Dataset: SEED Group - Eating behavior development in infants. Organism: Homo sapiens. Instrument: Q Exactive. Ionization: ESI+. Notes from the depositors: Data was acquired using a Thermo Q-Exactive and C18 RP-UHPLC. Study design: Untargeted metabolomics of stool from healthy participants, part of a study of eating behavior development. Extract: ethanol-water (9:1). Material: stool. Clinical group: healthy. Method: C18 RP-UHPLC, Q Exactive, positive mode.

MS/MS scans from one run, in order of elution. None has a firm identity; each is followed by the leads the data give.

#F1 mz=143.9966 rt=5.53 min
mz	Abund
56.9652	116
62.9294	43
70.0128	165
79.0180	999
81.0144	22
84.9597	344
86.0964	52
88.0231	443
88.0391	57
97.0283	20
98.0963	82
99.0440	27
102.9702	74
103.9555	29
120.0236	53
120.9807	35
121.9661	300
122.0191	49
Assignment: By mass alone: 79.0180 C5H3O+.

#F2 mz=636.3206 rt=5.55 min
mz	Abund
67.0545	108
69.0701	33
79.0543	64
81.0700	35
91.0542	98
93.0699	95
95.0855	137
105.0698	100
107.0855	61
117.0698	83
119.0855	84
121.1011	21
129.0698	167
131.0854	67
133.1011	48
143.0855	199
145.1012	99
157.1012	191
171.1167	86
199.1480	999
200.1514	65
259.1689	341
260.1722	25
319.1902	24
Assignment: Formula candidates: C29H50NO14+ (96% of fragment height). The first would be C29H46O14 as [M+NH4]+. Under C29H50NO14+: main product ions: 259.1689 C17H23O2+, 199.1480 C15H19+, 171.1167 C13H15+, 157.1012 C12H13+, 145.1012 C11H13+, 143.0855 C11H11+, 131.0854 C10H11+, 129.0698 C10H9+, 119.0855 C9H11+, 117.0698 C9H9+, 107.0855 C8H11+, 105.0698 C8H9+, 95.0855 C7H11+, 93.0699 C7H9+, 91.0542 C7H7+, 79.0543 C6H7+, 67.0545 C5H7+.

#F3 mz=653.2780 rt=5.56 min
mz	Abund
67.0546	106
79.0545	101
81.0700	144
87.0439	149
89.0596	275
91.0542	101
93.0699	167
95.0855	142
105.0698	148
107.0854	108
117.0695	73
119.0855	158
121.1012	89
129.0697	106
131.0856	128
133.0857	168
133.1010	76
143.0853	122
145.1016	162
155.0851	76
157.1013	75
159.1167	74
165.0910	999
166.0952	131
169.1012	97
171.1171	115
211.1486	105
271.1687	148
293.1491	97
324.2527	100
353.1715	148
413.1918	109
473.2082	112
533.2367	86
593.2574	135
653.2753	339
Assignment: Neutral losses: C2H4O2 to 593.2574. By mass alone: 171.1171 C13H15+, 169.1012 C13H13+, 159.1167 C12H15+, 157.1013 C12H13+, 155.0851 C12H11+, 145.1016 C11H13+, 143.0853 C11H11+, 131.0856 C10H11+, 129.0697 C10H9+, 121.1012 C9H13+, 119.0855 C9H11+, 117.0695 C9H9+, 107.0854 C8H11+, 105.0698 C8H9+, 95.0855 C7H11+, 93.0699 C7H9+, 91.0542 C7H7+, 89.0596 C4H9O2+, 87.0439 C4H7O2+, 81.0700 C6H9+, 79.0545 C6H7+, 67.0546 C5H7+.

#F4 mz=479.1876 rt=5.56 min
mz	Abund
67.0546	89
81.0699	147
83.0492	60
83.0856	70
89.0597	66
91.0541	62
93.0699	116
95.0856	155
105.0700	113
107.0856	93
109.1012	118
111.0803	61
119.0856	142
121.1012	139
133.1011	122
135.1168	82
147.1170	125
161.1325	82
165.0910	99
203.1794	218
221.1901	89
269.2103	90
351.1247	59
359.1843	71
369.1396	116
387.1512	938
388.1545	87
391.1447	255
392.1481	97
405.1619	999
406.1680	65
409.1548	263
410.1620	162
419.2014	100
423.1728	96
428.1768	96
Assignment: By mass alone: 161.1325 C12H17+, 147.1170 C11H15+, 135.1168 C10H15+, 121.1012 C9H13+, 119.0856 C9H11+, 111.0803 C7H11O+, 109.1012 C8H13+, 107.0856 C8H11+, 105.0700 C8H9+, 95.0856 C7H11+, 93.0699 C7H9+, 91.0541 C7H7+, 89.0597 C4H9O2+, 83.0856 C6H11+, 83.0492 C5H7O+, 81.0699 C6H9+, 67.0546 C5H7+.

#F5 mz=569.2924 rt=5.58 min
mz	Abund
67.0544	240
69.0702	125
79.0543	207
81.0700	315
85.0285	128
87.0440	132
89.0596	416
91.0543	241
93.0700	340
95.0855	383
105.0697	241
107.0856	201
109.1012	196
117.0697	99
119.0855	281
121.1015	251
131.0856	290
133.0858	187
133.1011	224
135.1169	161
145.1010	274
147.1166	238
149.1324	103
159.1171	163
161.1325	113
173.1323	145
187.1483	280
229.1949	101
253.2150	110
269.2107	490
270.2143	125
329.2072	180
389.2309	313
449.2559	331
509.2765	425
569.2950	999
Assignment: Neutral losses: C6H12O6 to 389.2309. By mass alone: 173.1323 C13H17+, 161.1325 C12H17+, 159.1171 C12H15+, 149.1324 C11H17+, 147.1166 C11H15+, 145.1010 C11H13+, 135.1169 C10H15+, 131.0856 C10H11+, 121.1015 C9H13+, 119.0855 C9H11+, 117.0697 C9H9+, 109.1012 C8H13+, 107.0856 C8H11+, 105.0697 C8H9+, 95.0855 C7H11+, 93.0700 C7H9+, 91.0543 C7H7+, 89.0596 C4H9O2+, 87.0440 C4H7O2+, 85.0285 C4H5O2+, 81.0700 C6H9+, 79.0543 C6H7+, 69.0702 C5H9+, 67.0544 C5H7+. Formula candidates: C27H46NaO11+ (95% of fragment height); C29H45O11+ (95% of fragment height). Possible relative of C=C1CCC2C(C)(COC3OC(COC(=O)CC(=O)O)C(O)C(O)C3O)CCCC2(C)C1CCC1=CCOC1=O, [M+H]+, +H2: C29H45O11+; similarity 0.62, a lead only.

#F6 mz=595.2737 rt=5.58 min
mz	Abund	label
57.0704	150	C4H9+
67.0545	209	C5H7+
71.0859	136	C5H11+
73.0287	127	C3H5O2+
81.0700	264	C6H9+
85.0285	154	C4H5O2+
87.0442	263	C4H7O2+
89.0597	655	C4H9O2+
91.0542	173	C7H7+
93.0698	186	C7H9+
95.0855	246	C7H11+
105.0699	174	C8H9+
107.0855	170	C8H11+
109.1011	124	C8H13+
113.0596	119	C6H9O2+
119.0855	117	C9H11+
121.1011	157	C9H13+
131.0856	191	C10H11+
133.0859	347
133.1013	167
145.1012	155	C11H13+
147.1169	144	C11H15+
159.1169	151	C12H15+
185.1172	145	C10H17O3+
199.1329	215	C11H19O3+
203.0527	140	C6H12NaO6+
265.0079	190
283.0181	396
313.2743	493	C19H37O3+
321.2423	127	C20H33O3+
339.2529	134	C20H35O4+
355.1872	175	C20H28NaO4+
415.2175	553	C17H35O11+
475.2268	222
535.2513	289	C26H40NaO10+ (C2H4O2 lost)
595.2738	999	precursor
Assignment: Best ion formula, uncertain: C28H44NaO12+. Another ion of the same compound would help confirm this. Estimated probability 0.60.

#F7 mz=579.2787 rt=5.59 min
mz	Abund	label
67.0545	398	C5H7+
79.0544	459	C6H7+
81.0700	923	C6H9+
87.0439	286	C4H7O2+
89.0597	767	C4H9O2+
91.0543	450	C7H7+
93.0699	607	C7H9+
95.0489	245	C6H7O+
95.0856	929	C7H11+
99.0802	273	C6H11O+
105.0699	468	C8H9+
107.0856	465	C8H11+
109.1010	475	C8H13+
117.0697	305	C9H9+
119.0855	500	C9H11+
121.1011	456	C9H13+
131.0855	617	C10H11+
133.0856	344
133.1010	458
135.1163	420	C10H15+
145.1013	588	C11H13+
147.0807	258	C10H11O+
147.1169	740	C11H15+
159.1169	577	C12H15+
173.1323	477	C13H17+
175.1475	289	C13H19+
201.1635	994	C15H21+
202.1671	265
261.1841	736	C17H25O2+
262.1871	290
321.2415	262
339.1932	265	C20H28NaO3+
399.2121	247	C22H32NaO5+
459.2362	461
519.2547	514	C26H40NaO9+ (C2H4O2 lost)
579.2761	999	precursor
Assignment: Best ion formula, uncertain: C28H44NaO11+. Estimated probability 0.59.

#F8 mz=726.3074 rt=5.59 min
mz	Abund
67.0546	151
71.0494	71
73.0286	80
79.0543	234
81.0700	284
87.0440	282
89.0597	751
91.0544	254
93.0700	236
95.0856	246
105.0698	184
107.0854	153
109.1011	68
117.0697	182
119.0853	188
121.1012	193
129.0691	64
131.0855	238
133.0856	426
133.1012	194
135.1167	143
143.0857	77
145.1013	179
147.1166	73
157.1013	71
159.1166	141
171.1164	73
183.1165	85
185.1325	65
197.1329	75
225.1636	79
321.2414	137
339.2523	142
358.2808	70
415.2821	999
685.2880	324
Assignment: By mass alone: 171.1164 C13H15+, 159.1166 C12H15+, 157.1013 C12H13+, 147.1166 C11H15+, 145.1013 C11H13+, 143.0857 C11H11+, 135.1167 C10H15+, 131.0855 C10H11+, 129.0691 C10H9+, 121.1012 C9H13+, 119.0853 C9H11+, 117.0697 C9H9+, 109.1011 C8H13+, 107.0854 C8H11+, 105.0698 C8H9+, 95.0856 C7H11+, 93.0700 C7H9+, 91.0544 C7H7+, 89.0597 C4H9O2+, 87.0440 C4H7O2+, 81.0700 C6H9+, 79.0543 C6H7+, 73.0286 C3H5O2+, 71.0494 C4H7O+, 67.0546 C5H7+.
